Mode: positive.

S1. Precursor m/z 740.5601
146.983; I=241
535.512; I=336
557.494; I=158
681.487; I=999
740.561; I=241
A weak lead: PC O-32:1, C40H80NO7P, [M+Na]+. Retention time: 1213 s.
Assigned peaks: 146.983 C2H5NaO4P+ | 535.512 C35H67O3+ | 557.494 C35H66NaO3+ | 681.487 C37H71NaO7P+ (C3H9N lost) | 740.561 C40H80NNaO7P+ precursor

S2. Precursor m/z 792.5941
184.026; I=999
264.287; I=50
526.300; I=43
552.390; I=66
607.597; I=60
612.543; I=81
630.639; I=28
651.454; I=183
Ion formula probably C46H83NO7P+. Retention time: 1197 s.

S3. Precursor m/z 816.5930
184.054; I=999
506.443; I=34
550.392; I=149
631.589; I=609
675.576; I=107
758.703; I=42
Ion formula probably C48H83NO7P+. A better scan would help confirm this. Retention time: 1170 s.
Assigned peaks: 550.392 C35H52NO4+ | 675.576 C46H75O3+

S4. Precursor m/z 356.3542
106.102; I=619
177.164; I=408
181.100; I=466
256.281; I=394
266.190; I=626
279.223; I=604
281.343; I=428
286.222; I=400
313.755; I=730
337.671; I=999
Ion formula probably C22H46NO2+. Some main peaks are unassigned, so the spectrum may be mixed. Retention time: 1218 s.

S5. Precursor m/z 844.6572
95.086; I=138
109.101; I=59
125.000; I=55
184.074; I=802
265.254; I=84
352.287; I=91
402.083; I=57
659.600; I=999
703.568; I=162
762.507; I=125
By mass alone: 109.101 C8H13+, 95.086 C7H11+. Retention time: 1270 s.

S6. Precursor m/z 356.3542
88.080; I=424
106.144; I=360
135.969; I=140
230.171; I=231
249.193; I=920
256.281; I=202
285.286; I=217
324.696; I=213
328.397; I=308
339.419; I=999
The ion is C22H46NO2+. Some main peaks are unassigned, so the spectrum may be mixed. Retention time: 1173 s.

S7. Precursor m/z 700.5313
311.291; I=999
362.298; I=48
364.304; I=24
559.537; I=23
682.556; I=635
Ion formula probably C39H75NO7P+. Retention time: 1220 s.

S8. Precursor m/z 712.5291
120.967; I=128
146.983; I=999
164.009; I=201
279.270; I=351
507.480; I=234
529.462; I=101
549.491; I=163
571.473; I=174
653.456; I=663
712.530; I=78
Likely the lipid PC O-30:1 (C38H76NO7P, [M+Na]+). Retention time: 1173 s.
Assigned peaks: 146.983 C2H5NaO4P+ | 164.009 C2H8NNaO4P+ | 279.270 C19H35O+ | 507.480 C33H63O3+ | 529.462 C33H62NaO3+ | 549.491 C35H65O4+ | 653.456 C35H67NaO7P+ (C3H9N lost) | 712.530 C38H76NNaO7P+ precursor

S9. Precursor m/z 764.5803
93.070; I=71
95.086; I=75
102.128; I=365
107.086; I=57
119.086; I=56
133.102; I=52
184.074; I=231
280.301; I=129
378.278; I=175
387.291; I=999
By mass alone: 133.102 C10H13+, 119.086 C9H11+, 107.086 C8H11+, 102.128 C6H16N+, 95.086 C7H11+, 93.070 C7H9+. Retention time: 1285 s.

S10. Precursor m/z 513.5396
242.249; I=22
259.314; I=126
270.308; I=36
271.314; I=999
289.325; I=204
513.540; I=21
Reads as inorganic or metal-containing ion. A better scan would help confirm this. Retention time: 1198 s.

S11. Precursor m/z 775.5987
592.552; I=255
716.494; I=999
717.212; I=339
Ion formula probably C42H84N2O8P+. Some main peaks are unassigned, so the spectrum may be mixed. Retention time: 1178 s.

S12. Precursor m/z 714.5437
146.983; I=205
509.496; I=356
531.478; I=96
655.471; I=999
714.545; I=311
Likely the lipid PC O-30:0 (C38H78NO7P, [M+Na]+). Retention time: 1189 s.
Assigned peaks: 146.983 C2H5NaO4P+ | 509.496 C33H65O3+ | 531.478 C33H64NaO3+ | 655.471 C35H69NaO7P+ (C3H9N lost) | 714.545 C38H78NNaO7P+ precursor

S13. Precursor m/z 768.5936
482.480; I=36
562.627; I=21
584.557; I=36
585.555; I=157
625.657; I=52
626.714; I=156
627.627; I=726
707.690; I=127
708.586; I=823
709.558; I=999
Likely the lipid PC 36:2 (C44H84NO8P, [M+H-H2O]+). Retention time: 1210 s.
Assigned peaks: 708.586 C43H81O5P+• | 709.558 C42H78O6P+ (C2H5NO lost)

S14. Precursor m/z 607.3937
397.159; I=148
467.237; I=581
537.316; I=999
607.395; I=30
C38H56O4P+; most likely C38H55O4P as [M+H]+. No structure assigned. Retention time: 1206 s.
Assigned peaks: 397.159 C23H26O4P+ | 467.237 C28H36O4P+ | 537.316 C33H46O4P+ (C5H10 lost) | 607.395 C38H56O4P+ precursor
Possible structures for C38H55O4P [M+H]+ (probability): CCC(C)(C)c1ccc(OP(=O)(Oc2ccccc2)Oc2ccc(C(C)(C)CC)cc2C(C)(C)CC)c(C(C)(C)CC)c1 (in silico), p=0.10 | CCC(C)(C)c1ccc(OP(=O)(Oc2ccc(C(C)(C)CC)cc2)Oc2ccc(C(C)(C)CC)cc2C(C)(C)CC)cc1 (in silico), p=0.06 | something else, p=0.84

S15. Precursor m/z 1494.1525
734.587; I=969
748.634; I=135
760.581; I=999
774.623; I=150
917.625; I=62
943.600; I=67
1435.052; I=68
Ion formula probably C80H164N2NaO16P2+. This ion alone may not settle the call. Some main peaks are unassigned, so the spectrum may be mixed. Retention time: 1231 s.

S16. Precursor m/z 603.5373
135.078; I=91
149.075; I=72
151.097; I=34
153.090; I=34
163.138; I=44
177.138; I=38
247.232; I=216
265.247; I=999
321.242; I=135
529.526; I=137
Ion formula probably C39H71O4+. Some main peaks are unassigned, so the spectrum may be mixed. Retention time: 1279 s.

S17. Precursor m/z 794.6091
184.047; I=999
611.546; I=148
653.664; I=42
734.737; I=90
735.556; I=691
Ion formula probably C46H85NO7P+. A better scan would help confirm this. Some main peaks are unassigned, so the spectrum may be mixed. Retention time: 1215 s.

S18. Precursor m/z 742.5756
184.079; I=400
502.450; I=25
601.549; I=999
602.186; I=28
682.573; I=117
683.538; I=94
Ion formula probably C40H82NNaO7P+. Retention time: 1209 s.
Assigned peaks: 683.538 C38H77NaO6P+ (C2H5NO lost)

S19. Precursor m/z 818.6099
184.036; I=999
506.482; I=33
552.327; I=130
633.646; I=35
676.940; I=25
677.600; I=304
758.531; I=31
Ion formula probably C48H85NO7P+. A better scan would help confirm this. Retention time: 1208 s.

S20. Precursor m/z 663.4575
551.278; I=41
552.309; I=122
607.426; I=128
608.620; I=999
The ion is C42H64O4P+. A better scan would help confirm this. Some main peaks are unassigned, so the spectrum may be mixed. Retention time: 1284 s.

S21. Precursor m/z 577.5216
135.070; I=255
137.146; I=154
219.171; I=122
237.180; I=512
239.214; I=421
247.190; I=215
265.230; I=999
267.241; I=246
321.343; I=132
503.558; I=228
The ion is C37H69O4+. A better scan would help confirm this. Some main peaks are unassigned, so the spectrum may be mixed. Retention time: 1273 s.

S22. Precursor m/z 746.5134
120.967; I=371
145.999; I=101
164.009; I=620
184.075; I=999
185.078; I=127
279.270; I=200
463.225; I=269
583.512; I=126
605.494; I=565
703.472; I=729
Ion formula probably C41H74NNaO7P+. A better scan would help confirm this. Retention time: 1222 s.
Assigned peaks: 145.999 C2H6NNaO3P+ | 164.009 C2H8NNaO4P+ | 279.270 C19H35O+ | 463.225 C23H37NaO6P+ | 583.512 C39H67O3+ | 703.472 C39H69NaO7P+ (C2H5N lost)

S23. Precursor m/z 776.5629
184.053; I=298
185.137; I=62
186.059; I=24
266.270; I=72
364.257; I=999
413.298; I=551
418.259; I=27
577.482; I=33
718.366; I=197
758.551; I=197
Ion formula probably C45H79NO7P+. A better scan would help confirm this. Retention time: 1264 s.

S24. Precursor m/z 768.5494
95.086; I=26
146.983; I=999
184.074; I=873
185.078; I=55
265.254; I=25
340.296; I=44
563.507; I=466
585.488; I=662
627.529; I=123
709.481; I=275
Ion formula probably C43H77NO8P+. The selected precursor is its M+2 isotope peak. Retention time: 1172 s.

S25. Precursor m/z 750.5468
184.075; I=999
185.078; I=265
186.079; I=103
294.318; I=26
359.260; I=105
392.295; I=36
Ion formula probably C43H77NO7P+. Retention time: 1262 s.
Assigned peaks: 184.075 C5H15NO4P+ | 359.260 C23H35O3+

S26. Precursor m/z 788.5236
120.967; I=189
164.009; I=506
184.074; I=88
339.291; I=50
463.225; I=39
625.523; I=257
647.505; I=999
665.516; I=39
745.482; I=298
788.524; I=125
Ion formula probably C43H76NNaO8P+. Likely class: Glycerophospholipids. Retention time: 1172 s.
Assigned peaks: 164.009 C2H8NNaO4P+ | 339.291 C21H39O3+ | 625.523 C41H69O4+ | 745.482 C41H71NaO8P+ (C2H5N lost) | 788.524 C43H76NNaO8P+ precursor

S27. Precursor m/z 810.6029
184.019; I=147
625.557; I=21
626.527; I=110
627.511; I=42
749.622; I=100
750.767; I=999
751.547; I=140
Ion formula probably C46H85NO8P+. A better scan would help confirm this. Some main peaks are unassigned, so the spectrum may be mixed. Retention time: 1252 s.

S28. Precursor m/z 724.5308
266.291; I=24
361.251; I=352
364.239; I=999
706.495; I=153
Ion formula probably C41H75NO7P+. A better scan would help confirm this. Retention time: 1227 s.
Assigned peaks: 361.251 C19H38O4P+ | 706.495 C41H71O7P+•

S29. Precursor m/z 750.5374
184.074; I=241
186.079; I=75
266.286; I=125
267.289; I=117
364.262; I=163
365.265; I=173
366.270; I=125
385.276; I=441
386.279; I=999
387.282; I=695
Unknown. Retention time: 1192 s.

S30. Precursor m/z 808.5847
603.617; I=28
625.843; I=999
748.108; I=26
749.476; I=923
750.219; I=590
Ion formula probably C44H84NNaO8P+. A better scan would help confirm this. Some main peaks are unassigned, so the spectrum may be mixed. Retention time: 1247 s.

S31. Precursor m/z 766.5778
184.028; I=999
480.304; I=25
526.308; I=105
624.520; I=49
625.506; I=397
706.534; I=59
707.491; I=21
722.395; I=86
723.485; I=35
Ion formula probably C44H81NO7P+. A better scan would help confirm this. Retention time: 1190 s.

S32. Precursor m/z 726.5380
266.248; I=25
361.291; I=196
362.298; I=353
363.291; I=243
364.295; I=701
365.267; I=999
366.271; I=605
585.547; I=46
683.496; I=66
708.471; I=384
Ion formula probably C41H75NO7P+. The selected precursor is its M+2 isotope peak. Retention time: 1223 s.

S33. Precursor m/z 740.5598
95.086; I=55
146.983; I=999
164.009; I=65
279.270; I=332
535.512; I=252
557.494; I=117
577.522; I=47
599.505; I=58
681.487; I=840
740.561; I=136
C40H80NNaO7P+; most likely C40H80NO7P as [M+Na]+. No structure assigned. Retention time: 1286 s.
Assigned peaks: 95.086 C7H11+ | 146.983 C2H5NaO4P+ | 164.009 C2H8NNaO4P+ | 279.270 C19H35O+ | 535.512 C35H67O3+ | 557.494 C35H66NaO3+ | 577.522 C37H69O4+ | 681.487 C37H71NaO7P+ (C3H9N lost) | 740.561 C40H80NNaO7P+ precursor

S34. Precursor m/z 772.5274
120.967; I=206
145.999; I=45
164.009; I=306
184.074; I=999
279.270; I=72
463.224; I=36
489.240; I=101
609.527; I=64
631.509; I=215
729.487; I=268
Ion formula probably C43H76NNaO7P+. Likely class: Glycerophospholipids. Retention time: 1230 s.
Assigned peaks: 145.999 C2H6NNaO3P+ | 164.009 C2H8NNaO4P+ | 279.270 C19H35O+ | 489.240 C25H39NaO6P+ | 631.509 C41H68NaO3+ | 729.487 C41H71NaO7P+ (C2H5N lost)

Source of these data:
Sample origin: Homo sapiens
Acquired on: LTQ Orbitrap Velos
Strain: HEK293T
Treatment: viral protein NSP8 plasmid
Time: 48 h
Material: cells
Title: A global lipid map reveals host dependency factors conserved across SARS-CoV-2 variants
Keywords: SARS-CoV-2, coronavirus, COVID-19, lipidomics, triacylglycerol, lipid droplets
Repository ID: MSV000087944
